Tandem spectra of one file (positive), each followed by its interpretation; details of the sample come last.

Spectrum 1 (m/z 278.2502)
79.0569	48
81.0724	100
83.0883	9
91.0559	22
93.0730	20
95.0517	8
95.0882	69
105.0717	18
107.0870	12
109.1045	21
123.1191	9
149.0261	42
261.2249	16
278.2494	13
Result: Ion formula C18H32NO+; adduct and structure open. Much of the strong signal is not assigned to this ion. Eluted at 180 s.

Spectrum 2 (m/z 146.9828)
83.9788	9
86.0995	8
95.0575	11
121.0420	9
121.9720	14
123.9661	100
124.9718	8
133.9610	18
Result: Likely inorganic or metal-containing ion. Eluted at 181 s.

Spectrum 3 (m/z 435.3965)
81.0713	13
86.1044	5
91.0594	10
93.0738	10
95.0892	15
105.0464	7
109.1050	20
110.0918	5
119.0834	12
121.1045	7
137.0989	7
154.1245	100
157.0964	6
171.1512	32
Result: Best ion formula, uncertain: C27H51N2O2+. A better scan would help confirm this. Much of the strong signal is not assigned to this ion. Eluted at 195 s.

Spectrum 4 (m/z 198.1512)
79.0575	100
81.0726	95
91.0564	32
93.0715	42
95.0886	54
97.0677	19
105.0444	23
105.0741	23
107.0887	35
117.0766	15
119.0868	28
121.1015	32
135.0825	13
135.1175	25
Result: Losses from the precursor: C3H9NO2 to 107.0887. By mass alone: 135.1175 C10H15+. No formula scored well. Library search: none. Eluted at 182 s.

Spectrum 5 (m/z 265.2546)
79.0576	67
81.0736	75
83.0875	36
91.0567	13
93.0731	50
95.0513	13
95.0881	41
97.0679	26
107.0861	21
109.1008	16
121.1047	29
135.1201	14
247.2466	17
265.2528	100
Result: Ion formula C18H33O+; adduct and structure open. Much of the strong signal is not assigned to this ion. Eluted at 207 s.

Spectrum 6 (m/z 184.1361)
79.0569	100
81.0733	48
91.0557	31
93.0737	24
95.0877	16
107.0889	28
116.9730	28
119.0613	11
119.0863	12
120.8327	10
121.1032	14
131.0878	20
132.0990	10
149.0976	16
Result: Losses from the precursor: C3H9NO2 to 93.0737. No formula scored well. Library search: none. Eluted at 181 s.

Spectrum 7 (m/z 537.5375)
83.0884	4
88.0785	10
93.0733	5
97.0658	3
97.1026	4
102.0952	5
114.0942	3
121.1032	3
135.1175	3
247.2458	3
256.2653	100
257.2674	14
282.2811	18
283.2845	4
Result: Ranked ion formulas (unconfirmed): C34H69N2O2+ (score 0.24, explains 44%). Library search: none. Eluted at 206 s.

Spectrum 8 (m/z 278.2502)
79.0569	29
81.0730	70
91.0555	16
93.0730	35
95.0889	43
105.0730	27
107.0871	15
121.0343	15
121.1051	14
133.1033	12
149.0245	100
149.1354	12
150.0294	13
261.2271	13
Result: Ion formula C18H32NO+; adduct and structure open. Much of the strong signal is not assigned to this ion. Eluted at 180 s.

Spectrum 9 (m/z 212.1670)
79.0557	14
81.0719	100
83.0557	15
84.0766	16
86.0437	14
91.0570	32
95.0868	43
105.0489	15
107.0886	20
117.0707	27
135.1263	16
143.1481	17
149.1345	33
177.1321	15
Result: By mass alone: 95.0868 C7H11+, 79.0557 C6H7+. No formula scored well. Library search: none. Eluted at 184 s.

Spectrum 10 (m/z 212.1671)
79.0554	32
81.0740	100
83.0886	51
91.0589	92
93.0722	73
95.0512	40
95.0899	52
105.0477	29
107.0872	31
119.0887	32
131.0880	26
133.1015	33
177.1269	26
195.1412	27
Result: Losses from the precursor: NH3 to 195.1412. By mass alone: 79.0554 C6H7+. No formula scored well. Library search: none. Eluted at 181 s.

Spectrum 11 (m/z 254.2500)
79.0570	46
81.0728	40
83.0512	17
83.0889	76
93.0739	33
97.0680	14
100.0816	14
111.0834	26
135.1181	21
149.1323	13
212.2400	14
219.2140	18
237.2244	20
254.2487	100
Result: Ion C16H32NO+, likely [M+H]+ of C16H31NO; structure open. Much of the strong signal is not assigned to this ion. Eluted at 189 s.

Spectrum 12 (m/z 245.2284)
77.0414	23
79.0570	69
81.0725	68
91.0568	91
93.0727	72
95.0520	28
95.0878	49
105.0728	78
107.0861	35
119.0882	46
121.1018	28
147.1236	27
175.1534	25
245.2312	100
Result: By mass alone: 121.1018 C9H13+, 107.0861 C8H11+. No formula scored well. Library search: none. Eluted at 193 s.

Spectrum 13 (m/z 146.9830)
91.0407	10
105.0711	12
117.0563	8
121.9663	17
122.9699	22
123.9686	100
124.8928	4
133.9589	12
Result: Likely inorganic or metal-containing ion. Eluted at 188 s.

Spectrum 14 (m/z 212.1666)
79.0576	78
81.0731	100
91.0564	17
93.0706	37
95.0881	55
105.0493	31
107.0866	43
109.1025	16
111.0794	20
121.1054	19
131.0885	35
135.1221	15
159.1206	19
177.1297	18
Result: Losses from the precursor: H2O + NH3 to 177.1297. By mass alone: 109.1025 C8H13+, 107.0866 C8H11+, 93.0706 C7H9+. No formula scored well. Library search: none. Eluted at 182 s.

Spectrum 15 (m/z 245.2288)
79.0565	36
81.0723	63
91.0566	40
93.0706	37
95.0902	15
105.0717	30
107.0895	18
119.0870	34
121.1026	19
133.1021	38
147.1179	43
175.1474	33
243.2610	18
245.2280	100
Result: By mass alone: 147.1179 C11H15+, 133.1021 C10H13+, 121.1026 C9H13+, 119.0870 C9H11+, 93.0706 C7H9+. No formula scored well. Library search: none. Eluted at 192 s.

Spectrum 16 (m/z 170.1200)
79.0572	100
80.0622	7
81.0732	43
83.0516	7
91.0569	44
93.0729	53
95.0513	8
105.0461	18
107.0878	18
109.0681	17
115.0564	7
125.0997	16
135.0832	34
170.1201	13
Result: Losses from the precursor: H2O + NH3 to 135.0832, CH3NO to 125.0997, C3H9NO2 to 79.0572. No formula scored well. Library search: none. Eluted at 182 s.

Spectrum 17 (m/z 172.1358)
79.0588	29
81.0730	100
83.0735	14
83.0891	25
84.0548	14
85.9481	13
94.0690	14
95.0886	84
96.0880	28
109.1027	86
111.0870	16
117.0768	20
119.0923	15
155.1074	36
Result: Losses from the precursor: C3H9NO2 to 81.0730. By mass alone: 109.1027 C8H13+. No formula scored well. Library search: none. Eluted at 186 s.

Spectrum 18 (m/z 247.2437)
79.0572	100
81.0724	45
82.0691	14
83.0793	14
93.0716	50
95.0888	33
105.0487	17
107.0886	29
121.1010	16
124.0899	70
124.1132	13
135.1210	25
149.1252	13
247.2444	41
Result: Best ion formula, uncertain: C18H31+. A better scan would help confirm this. Much of the strong signal is not assigned to this ion. Eluted at 204 s.

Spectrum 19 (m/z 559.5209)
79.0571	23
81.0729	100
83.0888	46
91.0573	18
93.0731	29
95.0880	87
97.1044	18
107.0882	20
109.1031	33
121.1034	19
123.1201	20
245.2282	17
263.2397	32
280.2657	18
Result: Best ion formula, uncertain: C36H67N2O2+. This ion alone may not settle the call. Much of the strong signal is not assigned to this ion. Eluted at 190 s.

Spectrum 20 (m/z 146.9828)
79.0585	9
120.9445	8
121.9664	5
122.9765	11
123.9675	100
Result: Likely inorganic or metal-containing ion. A better scan would help confirm this. Eluted at 180 s.

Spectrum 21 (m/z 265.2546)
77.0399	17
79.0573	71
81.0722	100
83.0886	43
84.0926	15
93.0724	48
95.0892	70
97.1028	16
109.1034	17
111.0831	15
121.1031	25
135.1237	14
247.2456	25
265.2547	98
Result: Ion formula C18H33O+; adduct and structure open. Much of the strong signal is not assigned to this ion. Eluted at 206 s.

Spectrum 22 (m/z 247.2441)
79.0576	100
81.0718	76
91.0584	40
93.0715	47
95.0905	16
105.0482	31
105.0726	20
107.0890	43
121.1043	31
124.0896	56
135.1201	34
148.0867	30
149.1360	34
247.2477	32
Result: Best ion formula, uncertain: C18H31+. The call may need more than this one scan. Much of the strong signal is not assigned to this ion. Eluted at 208 s.

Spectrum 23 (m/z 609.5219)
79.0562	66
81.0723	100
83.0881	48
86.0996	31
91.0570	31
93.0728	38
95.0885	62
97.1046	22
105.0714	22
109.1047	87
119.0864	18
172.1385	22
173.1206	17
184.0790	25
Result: By mass alone: 119.0864 C9H11+. No formula scored well. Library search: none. Eluted at 195 s.

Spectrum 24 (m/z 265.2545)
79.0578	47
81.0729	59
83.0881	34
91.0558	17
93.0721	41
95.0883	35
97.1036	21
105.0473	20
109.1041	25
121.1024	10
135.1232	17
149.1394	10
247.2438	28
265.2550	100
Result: Ion formula C18H33O+; adduct and structure open. Much of the strong signal is not assigned to this ion. Eluted at 208 s.

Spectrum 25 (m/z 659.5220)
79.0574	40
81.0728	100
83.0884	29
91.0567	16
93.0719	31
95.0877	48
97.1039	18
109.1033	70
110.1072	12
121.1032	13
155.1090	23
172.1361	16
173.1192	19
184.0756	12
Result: No formula scored well. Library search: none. Eluted at 184 s.

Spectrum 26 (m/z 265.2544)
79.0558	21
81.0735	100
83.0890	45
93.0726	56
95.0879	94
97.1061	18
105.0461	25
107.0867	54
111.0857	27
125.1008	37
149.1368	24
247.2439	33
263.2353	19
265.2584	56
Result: Losses from the precursor: H2O to 247.2439. By mass alone: 107.0867 C8H11+. No formula scored well. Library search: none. Eluted at 203 s.

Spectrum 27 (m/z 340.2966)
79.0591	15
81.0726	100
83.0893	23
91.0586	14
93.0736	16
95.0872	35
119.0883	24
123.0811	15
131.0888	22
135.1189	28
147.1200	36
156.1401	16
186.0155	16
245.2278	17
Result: No formula scored well. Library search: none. Eluted at 191 s.

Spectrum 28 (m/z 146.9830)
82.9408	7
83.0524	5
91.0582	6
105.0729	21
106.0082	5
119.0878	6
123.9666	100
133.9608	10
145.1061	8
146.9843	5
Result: Likely inorganic or metal-containing ion. A better scan would help confirm this. Eluted at 191 s.

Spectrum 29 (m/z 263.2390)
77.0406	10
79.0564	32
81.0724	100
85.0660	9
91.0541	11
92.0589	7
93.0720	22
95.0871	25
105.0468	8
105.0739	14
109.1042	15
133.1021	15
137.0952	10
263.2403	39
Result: Ion formula C18H31O+; adduct and structure open. Much of the strong signal is not assigned to this ion. Eluted at 189 s.

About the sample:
Organism or sample type: Mus musculus
MS platform: maXis
Material: ear tissue
Data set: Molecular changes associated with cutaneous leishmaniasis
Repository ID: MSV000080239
